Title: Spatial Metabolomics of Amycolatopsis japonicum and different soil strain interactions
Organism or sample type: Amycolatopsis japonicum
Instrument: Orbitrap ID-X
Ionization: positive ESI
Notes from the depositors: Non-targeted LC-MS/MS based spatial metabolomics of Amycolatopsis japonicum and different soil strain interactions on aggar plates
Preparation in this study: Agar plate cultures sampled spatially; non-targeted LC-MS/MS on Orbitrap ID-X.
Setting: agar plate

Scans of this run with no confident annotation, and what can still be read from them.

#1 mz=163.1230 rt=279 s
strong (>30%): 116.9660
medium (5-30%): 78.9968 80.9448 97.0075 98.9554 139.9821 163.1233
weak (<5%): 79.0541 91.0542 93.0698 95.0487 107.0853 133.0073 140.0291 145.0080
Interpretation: The ion is C10H15N2+. Possibly formed in the source. Some main peaks are unassigned, so the spectrum may be mixed.

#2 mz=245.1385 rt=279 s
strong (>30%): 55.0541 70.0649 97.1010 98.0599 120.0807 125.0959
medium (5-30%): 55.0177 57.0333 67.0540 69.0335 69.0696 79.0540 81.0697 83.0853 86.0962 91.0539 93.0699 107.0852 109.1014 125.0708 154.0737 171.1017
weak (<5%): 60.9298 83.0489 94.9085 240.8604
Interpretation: Precursor loses C6H10O5 to 83.0853. By mass alone: 125.0959 C8H13O+, 120.0807 C8H10N+, 98.0599 C5H8NO+, 97.1010 C7H13+, 86.0962 C5H12N+, 70.0649 C4H8N+, 57.0333 C3H5O+, 55.0541 C4H7+. Possible markers: 120.0807 (phenylalanine immonium), 86.0962 (leucine or isoleucine immonium), 70.0649 (proline immonium).

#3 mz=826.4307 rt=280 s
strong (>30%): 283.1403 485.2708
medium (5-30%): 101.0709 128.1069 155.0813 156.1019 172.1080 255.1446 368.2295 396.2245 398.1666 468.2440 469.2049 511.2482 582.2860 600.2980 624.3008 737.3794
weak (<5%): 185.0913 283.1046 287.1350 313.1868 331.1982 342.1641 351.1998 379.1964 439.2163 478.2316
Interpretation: By mass alone: 172.1080 C7H14N3O2+, 156.1019 C8H14NO2+, 155.0813 C7H11N2O2+, 128.1069 C7H14NO+, 101.0709 C4H9N2O+.

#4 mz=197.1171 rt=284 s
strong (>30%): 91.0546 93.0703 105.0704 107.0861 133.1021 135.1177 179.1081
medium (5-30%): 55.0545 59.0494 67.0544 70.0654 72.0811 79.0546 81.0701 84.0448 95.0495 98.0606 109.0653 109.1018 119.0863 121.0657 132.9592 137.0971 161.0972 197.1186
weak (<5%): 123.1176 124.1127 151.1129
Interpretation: By mass alone: 105.0704 C8H9+, 95.0495 C6H7O+, 93.0703 C7H9+, 91.0546 C7H7+, 81.0701 C6H9+, 79.0546 C6H7+, 72.0811 C4H10N+, 55.0545 C4H7+. Possible markers: 91.0546 (benzyl or tropylium).

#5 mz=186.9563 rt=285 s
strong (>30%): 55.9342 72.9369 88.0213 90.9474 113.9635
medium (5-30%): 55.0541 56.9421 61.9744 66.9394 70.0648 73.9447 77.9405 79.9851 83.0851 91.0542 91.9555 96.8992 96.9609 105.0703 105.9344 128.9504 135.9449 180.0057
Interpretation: Reads as inorganic or metal-containing ion.

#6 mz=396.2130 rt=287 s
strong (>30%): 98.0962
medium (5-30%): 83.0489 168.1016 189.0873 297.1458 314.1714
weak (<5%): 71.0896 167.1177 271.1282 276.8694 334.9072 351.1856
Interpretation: Formula candidates: C19H30N3O6+ (score 0.80, explains 71%). If right, neutral C19H29N3O6, [M+H]+. By mass alone: 98.0962 C6H12N+, 83.0489 C5H7O+.

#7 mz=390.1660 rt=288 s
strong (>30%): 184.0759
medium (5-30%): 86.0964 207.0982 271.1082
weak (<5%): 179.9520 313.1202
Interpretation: Formula candidates: C19H24N3O6+ (score 0.80, explains 85%). If right, neutral C19H23N3O6, [M+H]+. Assuming C19H24N3O6+: fragment formulas: 271.1082 C15H15N2O3+, 184.0759 C12H10NO+.

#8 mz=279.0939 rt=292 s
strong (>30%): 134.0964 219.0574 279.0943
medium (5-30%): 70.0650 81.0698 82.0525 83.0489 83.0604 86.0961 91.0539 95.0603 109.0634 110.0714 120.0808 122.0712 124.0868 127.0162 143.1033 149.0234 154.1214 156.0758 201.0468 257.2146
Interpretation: By mass alone: 120.0808 C8H10N+, 95.0603 C5H7N2+, 91.0539 C7H7+, 86.0961 C5H12N+, 83.0604 C4H7N2+, 83.0489 C5H7O+, 81.0698 C6H9+, 70.0650 C4H8N+. Possible markers: 70.0650 (proline immonium).

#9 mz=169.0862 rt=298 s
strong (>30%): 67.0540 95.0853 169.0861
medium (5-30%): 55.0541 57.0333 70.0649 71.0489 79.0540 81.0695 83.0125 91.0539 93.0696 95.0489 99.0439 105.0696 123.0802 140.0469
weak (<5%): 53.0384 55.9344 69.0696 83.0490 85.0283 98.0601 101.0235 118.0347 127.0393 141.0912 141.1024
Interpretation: Precursor loses CH2O2 to 123.0802, CH2O2 + H2O to 105.0696, C2H2O3 to 95.0853. By mass alone: 105.0696 C8H9+, 95.0853 C7H11+, 95.0489 C6H7O+, 83.0125 C4H3O2+, 79.0540 C6H7+, 71.0489 C4H7O+, 67.0540 C5H7+, 55.0541 C4H7+.

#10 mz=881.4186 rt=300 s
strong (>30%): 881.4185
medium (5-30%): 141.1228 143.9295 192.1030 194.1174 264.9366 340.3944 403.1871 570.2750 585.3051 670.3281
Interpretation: Tentative composition C45H61N4O14+.
Chance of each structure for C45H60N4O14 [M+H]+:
- precorrin-8X, CC1=C2N=C(CC3(C)N=C(C(CCC(=O)O)=C3C)C(C)C3=NC(C(CC(=O)O)C3(C)CCC(=O)O)C3(C)N=C1C(CCC(=O)O)C3(C)CC(=O)O)C(CCC(=O)O)C2(C)CC(=O)O: 20%
- CC1=C2N=C(C=C3NC(=C(C)C4=NC(C)(C5N=C1C(C)(CCC(=O)O)C5CC(=O)O)C(C)(CC(=O)O)C4CCC(=O)O)C(C)(CC(=O)O)C3CCC(=O)O)C(C)(C)C2CCC(=O)O: 7%
- CC1=C2NC(=C(CCC(=O)O)C2(C)CC(=O)O)CC2(C)N=C(C(CCC(=O)O)=C2C)C(C)C2=NC(C(CC(=O)O)C2(C)CCC(=O)O)C2(C)N=C1C(CCC(=O)O)C2(C)CC(=O)O: 5%
- not listed: 68%

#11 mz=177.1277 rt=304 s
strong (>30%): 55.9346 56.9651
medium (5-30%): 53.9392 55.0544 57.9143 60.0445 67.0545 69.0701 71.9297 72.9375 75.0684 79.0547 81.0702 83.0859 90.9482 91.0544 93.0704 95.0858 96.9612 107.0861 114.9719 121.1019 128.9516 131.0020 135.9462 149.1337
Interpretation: Tentative composition C12H17O+. Some main peaks are unassigned, so the spectrum may be mixed.

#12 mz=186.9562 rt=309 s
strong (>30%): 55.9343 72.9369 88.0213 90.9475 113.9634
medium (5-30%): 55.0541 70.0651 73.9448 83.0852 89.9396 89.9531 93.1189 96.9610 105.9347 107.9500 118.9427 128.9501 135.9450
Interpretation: Reads as inorganic or metal-containing ion.

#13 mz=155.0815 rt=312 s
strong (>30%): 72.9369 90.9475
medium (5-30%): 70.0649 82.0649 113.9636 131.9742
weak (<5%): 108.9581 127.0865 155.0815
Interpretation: Fragment formulas: 82.0649 C5H8N+, 70.0649 C4H8N+. Tentative composition C7H11N2O2+. Some main peaks are unassigned, so the spectrum may be mixed.

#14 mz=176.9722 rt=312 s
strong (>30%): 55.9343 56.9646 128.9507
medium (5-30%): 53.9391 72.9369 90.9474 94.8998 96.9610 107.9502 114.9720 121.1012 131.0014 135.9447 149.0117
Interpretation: Reads as inorganic or metal-containing ion.

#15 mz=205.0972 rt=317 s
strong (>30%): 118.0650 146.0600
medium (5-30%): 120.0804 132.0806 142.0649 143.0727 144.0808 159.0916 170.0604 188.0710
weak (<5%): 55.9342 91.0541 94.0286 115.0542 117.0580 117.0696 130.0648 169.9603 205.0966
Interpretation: Assigned ions: 188.0710 C11H10NO2+, 159.0916 C10H11N2+, 146.0600 C9H8NO+, 144.0808 C10H10N+, 132.0806 C9H10N+, 118.0650 C8H8N+. C11H13N2O2+; most likely C11H12N2O2 as [M+H]+. No structure assigned.
Chance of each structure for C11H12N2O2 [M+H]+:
- Tryptophan, NC(Cc1c[nH]c2ccccc12)C(=O)O: 30%
- not listed: 70%

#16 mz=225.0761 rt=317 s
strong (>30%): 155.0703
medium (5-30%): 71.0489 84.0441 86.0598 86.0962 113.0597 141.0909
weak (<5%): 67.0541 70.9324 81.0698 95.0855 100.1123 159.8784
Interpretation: By mass alone: 155.0703 C8H11O3+, 113.0597 C6H9O2+, 86.0598 C4H8NO+, 84.0441 C4H6NO+, 71.0489 C4H7O+.

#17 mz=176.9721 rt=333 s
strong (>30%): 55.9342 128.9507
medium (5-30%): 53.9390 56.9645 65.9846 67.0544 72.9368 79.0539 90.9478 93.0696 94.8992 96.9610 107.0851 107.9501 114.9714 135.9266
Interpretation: Reads as inorganic or metal-containing ion.

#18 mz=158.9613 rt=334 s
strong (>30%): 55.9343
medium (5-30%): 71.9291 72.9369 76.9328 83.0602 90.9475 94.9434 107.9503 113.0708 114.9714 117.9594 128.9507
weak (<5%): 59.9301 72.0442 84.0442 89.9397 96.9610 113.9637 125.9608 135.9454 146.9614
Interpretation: Reads as inorganic or metal-containing ion.

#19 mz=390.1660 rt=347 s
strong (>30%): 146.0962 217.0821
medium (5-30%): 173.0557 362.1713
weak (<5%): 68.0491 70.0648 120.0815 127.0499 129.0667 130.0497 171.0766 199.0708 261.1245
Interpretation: Tentative composition C19H24N3O6+.
